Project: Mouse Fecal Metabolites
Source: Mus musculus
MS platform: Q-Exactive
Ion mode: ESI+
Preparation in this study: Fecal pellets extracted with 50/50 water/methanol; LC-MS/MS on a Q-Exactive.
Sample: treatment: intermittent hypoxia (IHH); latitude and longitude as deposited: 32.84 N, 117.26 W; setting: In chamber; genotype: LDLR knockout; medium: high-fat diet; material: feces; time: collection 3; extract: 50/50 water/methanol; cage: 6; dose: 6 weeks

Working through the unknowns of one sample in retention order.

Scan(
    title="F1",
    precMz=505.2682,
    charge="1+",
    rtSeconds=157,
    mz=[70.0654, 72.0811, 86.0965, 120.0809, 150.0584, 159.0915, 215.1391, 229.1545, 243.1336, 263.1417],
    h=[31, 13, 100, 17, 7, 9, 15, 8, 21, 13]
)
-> C25H37N4O7+; most likely C25H36N4O7 as [M+H]+. No structure assigned.
Peak assignments: m/z 70.0654 C4H8N+; m/z 72.0811 C4H10N+; m/z 86.0965 C5H12N+; m/z 120.0809 C8H10N+; m/z 159.0915 C10H11N2+; m/z 215.1391 C10H19N2O3+; m/z 229.1545 C11H21N2O3+; m/z 243.1336 C11H19N2O4+

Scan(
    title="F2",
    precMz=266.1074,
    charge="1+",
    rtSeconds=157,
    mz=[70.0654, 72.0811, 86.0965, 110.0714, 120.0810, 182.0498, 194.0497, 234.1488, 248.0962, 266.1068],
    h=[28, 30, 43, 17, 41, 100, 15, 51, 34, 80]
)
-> Likely CSc1nc(NCC=C(C)CO)c2[nH]cnc2n1 (C11H15N5OS, [M+H]+).
Structure candidates for C11H15N5OS [M+H]+, most likely first: CSc1nc(NCC=C(C)CO)c2[nH]cnc2n1 0.71; something else 0.29
Peak assignments: m/z 70.0654 C4H8N+; m/z 72.0811 C4H10N+; m/z 86.0965 C5H12N+; m/z 110.0714 C5H8N3+; m/z 120.0810 C8H10N+; m/z 182.0498 C6H8N5S+ (C5H8O lost); m/z 194.0497 C7H8N5S+ (C4H8O lost); m/z 248.0962 C11H14N5S+ (H2O lost); m/z 266.1068 C11H16N5OS+ (precursor)

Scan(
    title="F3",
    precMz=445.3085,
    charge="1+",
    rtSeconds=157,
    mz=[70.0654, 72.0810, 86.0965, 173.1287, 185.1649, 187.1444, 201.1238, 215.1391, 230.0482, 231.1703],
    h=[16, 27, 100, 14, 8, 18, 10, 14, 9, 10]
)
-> Small ions: 86.0965 C5H12N+, 72.0810 C4H10N+, 70.0654 C4H8N+. Often a marker: 86.0965 (leucine or isoleucine immonium), 70.0654 (proline immonium); isomers are possible. Formula candidates: C23H45N2O4S+ 0.15.
